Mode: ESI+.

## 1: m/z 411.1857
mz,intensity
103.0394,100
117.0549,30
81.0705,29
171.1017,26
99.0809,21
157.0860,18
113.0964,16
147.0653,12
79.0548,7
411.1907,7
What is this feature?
By mass alone: 171.1017 C9H15O3+, 117.0549 C5H9O3+, 103.0394 C4H7O3+. Ranked ion formulas (unconfirmed): C17H31O11+ (78% of fragment height). Top candidate: [M+H]+ of C17H30O11. RT = 343 s

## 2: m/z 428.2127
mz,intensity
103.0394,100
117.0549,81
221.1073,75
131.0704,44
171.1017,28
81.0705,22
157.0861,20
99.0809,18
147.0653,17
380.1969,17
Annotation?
By mass alone: 131.0704 C6H11O3+, 117.0549 C5H9O3+, 103.0394 C4H7O3+. RT = 353 s

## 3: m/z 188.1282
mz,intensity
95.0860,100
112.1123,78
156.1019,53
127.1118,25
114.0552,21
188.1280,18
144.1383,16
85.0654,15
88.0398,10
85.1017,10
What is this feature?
Neutral losses: CH4O to 156.1019, CO2 to 144.1383. Likely formula C9H17NO3 ([M+H]+, ion C9H18NO3+). Estimated probability 0.86. RT = 357 s

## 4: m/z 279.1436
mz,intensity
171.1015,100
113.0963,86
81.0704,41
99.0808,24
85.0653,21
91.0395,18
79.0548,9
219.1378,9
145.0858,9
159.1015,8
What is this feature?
Neutral losses: C6H12O6 to 99.0808. Likely formula C12H22O7 ([M+H]+, ion C12H23O7+). Estimated probability 0.84. RT = 362 s

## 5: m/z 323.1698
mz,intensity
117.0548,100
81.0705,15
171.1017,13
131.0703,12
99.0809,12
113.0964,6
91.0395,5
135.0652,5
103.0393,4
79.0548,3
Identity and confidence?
Tentative composition C14H27O8+. Estimated probability 0.64. RT = 366 s

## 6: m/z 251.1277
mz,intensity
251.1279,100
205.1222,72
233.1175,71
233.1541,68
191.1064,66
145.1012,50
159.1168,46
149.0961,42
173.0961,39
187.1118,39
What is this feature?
Neutral losses: H2O to 233.1175, CH2O2 to 205.1222, C2H4O2 to 191.1064, CH2O2 + H2O to 187.1118. Likely formula C14H18O4 ([M+H]+, ion C14H19O4+). Estimated probability 0.86. RT = 368 s

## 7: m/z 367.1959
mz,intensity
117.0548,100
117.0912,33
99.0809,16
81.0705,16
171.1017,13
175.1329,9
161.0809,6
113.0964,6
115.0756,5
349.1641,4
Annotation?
Likely formula C16H30O9 ([M+H]+, ion C16H31O9+). Estimated probability 0.81. RT = 377 s

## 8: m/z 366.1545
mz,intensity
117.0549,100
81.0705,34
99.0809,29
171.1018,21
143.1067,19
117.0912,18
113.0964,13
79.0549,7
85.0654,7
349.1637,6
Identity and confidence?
Tentative composition C18H24NO7+. Estimated probability 0.57. RT = 386 s

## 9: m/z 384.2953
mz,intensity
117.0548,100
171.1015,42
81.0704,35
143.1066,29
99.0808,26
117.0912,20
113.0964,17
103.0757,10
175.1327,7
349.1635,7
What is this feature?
Tentative composition C18H42NO7+. Estimated probability 0.56. RT = 388 s

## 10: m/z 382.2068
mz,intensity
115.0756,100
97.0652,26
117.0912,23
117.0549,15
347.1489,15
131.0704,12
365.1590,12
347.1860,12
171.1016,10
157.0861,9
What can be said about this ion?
Tentative composition C16H32NO9+. This ion alone may not settle the call. Estimated probability 0.58. RT = 389 s

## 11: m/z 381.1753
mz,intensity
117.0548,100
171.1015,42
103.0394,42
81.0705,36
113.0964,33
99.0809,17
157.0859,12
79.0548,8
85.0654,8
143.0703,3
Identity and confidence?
Likely formula C16H28O10 ([M+H]+, ion C16H29O10+). Estimated probability 0.90. RT = 399 s

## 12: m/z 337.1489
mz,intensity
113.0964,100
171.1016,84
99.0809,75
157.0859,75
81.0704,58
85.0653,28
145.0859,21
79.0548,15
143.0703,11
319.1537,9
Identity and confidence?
Neutral losses: C6H12O6 to 157.0859. Tentative composition C14H25O9+. This ion alone may not settle the call. Estimated probability 0.88. RT = 399 s

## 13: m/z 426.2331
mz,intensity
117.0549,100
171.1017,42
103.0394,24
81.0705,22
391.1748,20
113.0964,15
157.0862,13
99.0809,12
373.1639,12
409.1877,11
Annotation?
By mass alone: 171.1017 C9H15O3+, 117.0549 C5H9O3+, 103.0394 C4H7O3+. Ranked ion formulas (unconfirmed): C18H36NO10+ (49% of fragment height). Top candidate: [M+NH4]+ of C18H32O10. RT = 400 s

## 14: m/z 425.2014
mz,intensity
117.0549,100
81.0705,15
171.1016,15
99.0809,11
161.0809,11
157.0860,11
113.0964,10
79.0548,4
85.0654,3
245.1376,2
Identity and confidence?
By mass alone: 171.1016 C9H15O3+, 117.0549 C5H9O3+, 99.0809 C6H11O+. Ranked ion formulas (unconfirmed): C18H33O11+ (79% of fragment height). Top candidate: [M+H]+ of C18H32O11. RT = 401 s

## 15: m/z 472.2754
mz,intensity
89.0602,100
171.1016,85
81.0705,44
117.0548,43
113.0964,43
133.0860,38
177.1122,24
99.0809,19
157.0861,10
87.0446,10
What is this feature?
Tentative composition C20H42NO11+. Estimated probability 0.52. RT = 408 s

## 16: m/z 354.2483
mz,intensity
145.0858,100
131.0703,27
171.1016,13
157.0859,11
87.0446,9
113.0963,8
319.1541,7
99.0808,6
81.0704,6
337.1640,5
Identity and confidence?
Likely formula C16H32O7 ([M+NH4]+, ion C16H36NO7+). Estimated probability 0.86. RT = 412 s

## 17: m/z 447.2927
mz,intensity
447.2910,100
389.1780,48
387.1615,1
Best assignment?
Ion formula C21H44NaO8+; adduct and structure open. This ion alone may not settle the call. RT = 414 s

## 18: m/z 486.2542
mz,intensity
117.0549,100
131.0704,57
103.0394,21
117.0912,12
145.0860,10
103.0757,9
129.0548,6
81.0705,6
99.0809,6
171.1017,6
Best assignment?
Likely formula C20H36O12 ([M+NH4]+, ion C20H40NO12+). Estimated probability 0.88. RT = 415 s

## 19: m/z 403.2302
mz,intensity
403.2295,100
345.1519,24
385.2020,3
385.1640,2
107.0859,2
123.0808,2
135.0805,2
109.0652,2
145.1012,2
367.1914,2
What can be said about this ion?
Likely formula C18H36O8 ([M+Na]+, ion C18H36NaO8+). A better scan would help confirm this. Estimated probability 0.90. RT = 415 s.
Chance of each structure for C18H36O8 [M+Na]+: 18% CCC(C)COCCOCCOCCOCCOCCOCCC(=O)O; 16% CC(O)COC(C)COC(C)COC(C)COC(C)COCCC(=O)O; 5% CCCCCOCCOCCOCCOCCOCCOCCC(=O)O; 61% not listed

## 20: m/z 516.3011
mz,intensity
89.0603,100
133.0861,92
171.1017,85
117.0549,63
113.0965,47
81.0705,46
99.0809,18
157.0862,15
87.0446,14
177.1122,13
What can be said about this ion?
Tentative composition C26H46NO7S+. Estimated probability 0.56. RT = 418 s

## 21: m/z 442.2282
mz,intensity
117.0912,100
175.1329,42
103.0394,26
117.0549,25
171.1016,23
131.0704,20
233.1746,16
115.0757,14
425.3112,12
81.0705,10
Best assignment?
By mass alone: 117.0912 C6H13O2+, 117.0549 C5H9O3+, 103.0394 C4H7O3+. Ranked ion formulas (unconfirmed): C18H36NO11+ (88% of fragment height). Top candidate: [M+NH4]+ of C18H32O11. RT = 426 s

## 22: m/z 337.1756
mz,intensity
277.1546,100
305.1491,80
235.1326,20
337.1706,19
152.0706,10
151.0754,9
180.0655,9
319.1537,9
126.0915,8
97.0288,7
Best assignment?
Neutral losses: CH4O to 305.1491, C2H4O2 to 277.1546. Likely formula C17H24N2O5 ([M+H]+, ion C17H25N2O5+). Estimated probability 0.90. RT = 429 s

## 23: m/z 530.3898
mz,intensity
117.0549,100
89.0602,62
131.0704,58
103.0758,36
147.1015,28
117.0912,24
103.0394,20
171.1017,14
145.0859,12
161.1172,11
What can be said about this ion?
Likely formula C25H52O10 ([M+NH4]+, ion C25H56NO10+). Estimated probability 0.88. RT = 431 s

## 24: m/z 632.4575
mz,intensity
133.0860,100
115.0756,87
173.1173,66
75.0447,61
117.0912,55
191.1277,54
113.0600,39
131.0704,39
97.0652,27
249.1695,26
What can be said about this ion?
Tentatively CC(O)COC(C)COC(C)COC(COCC(C)OCC(C)OC(C)CO)COCC(C)OCC(C)OC(C)CO or a related isomer (C30H62O12, [M+NH4]+). Estimated probability 0.51. RT = 461 s

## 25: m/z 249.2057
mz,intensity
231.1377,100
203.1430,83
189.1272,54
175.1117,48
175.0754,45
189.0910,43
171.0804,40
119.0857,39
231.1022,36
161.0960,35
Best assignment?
Tentative composition C13H29O4+. The call may need more than this one scan. Much of the strong signal is not assigned to this ion. RT = 480 s

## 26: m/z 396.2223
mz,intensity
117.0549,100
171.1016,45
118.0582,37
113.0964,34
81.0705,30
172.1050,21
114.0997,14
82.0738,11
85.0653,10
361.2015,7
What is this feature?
By mass alone: 171.1016 C9H15O3+, 117.0549 C5H9O3+, 113.0964 C7H13O+. RT = 481 s

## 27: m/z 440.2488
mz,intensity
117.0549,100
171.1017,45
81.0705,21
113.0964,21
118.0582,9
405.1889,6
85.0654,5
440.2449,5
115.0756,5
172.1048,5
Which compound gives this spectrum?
By mass alone: 171.1017 C9H15O3+, 117.0549 C5H9O3+, 113.0964 C7H13O+. Ranked ion formulas (unconfirmed): C19H38NO10+ (49% of fragment height). Top candidate: [M+NH4]+ of C19H34O10. RT = 484 s

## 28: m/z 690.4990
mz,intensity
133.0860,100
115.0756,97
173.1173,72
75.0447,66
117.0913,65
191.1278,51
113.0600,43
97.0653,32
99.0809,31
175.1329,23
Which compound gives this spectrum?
Likely formula C33H68O13 ([M+NH4]+, ion C33H72NO13+). Estimated probability 0.84. RT = 485 s

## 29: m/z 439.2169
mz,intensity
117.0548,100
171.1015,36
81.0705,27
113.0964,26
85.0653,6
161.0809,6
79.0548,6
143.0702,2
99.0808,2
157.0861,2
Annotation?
Tentative composition C19H35O11+. Estimated probability 0.65. RT = 485 s

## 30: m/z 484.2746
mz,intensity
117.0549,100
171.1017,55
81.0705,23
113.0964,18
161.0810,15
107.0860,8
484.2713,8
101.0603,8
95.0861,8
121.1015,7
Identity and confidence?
By mass alone: 171.1017 C9H15O3+, 117.0549 C5H9O3+, 113.0964 C7H13O+. Ranked ion formulas (unconfirmed): C21H42NO11+ (74% of fragment height). Top candidate: [M+NH4]+ of C21H38O11. RT = 486 s

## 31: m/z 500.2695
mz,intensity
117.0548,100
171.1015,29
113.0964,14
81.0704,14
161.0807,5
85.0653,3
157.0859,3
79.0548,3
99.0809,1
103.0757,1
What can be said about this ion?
By mass alone: 171.1015 C9H15O3+, 117.0548 C5H9O3+, 113.0964 C7H13O+. Ranked ion formulas (unconfirmed): C21H42NO12+ (82% of fragment height). Top candidate: [M+NH4]+ of C21H38O12. RT = 487 s

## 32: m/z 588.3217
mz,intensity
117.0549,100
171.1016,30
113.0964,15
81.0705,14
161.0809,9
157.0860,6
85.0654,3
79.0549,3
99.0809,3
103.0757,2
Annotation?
By mass alone: 171.1016 C9H15O3+, 117.0549 C5H9O3+, 113.0964 C7H13O+. Ranked ion formulas (unconfirmed): C25H50NO14+ (81% of fragment height); C29H52NO7P2+ (86% of fragment height). RT = 493 s

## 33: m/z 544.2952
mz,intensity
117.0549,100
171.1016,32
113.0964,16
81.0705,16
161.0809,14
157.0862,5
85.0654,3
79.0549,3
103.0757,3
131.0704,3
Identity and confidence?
By mass alone: 171.1016 C9H15O3+, 117.0549 C5H9O3+, 113.0964 C7H13O+. Ranked ion formulas (unconfirmed): C23H46NO13+ (82% of fragment height). RT = 497 s

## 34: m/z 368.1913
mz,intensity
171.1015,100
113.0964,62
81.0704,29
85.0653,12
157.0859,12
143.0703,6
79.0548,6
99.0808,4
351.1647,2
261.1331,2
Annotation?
Likely formula C15H26O9 ([M+NH4]+, ion C15H30NO9+). Estimated probability 0.88. RT = 499 s.
Chance of each structure for C15H26O9 [M+NH4]+: 15% 2,2-bis(ethoxycarbonyloxymethyl)butyl ethyl carbonate, CCOC(=O)OCC(CC)(COC(=O)OCC)COC(=O)OCC; 85% not listed

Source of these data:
Source given for the study: environmental samples
MS platform: Q Exactive
Study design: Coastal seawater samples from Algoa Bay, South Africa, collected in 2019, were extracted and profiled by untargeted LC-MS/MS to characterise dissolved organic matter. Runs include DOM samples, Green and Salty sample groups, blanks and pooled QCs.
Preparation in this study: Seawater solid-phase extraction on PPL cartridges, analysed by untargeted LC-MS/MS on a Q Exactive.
Material: coastal sea water DOM
Extract: PPL solid-phase extraction
Project: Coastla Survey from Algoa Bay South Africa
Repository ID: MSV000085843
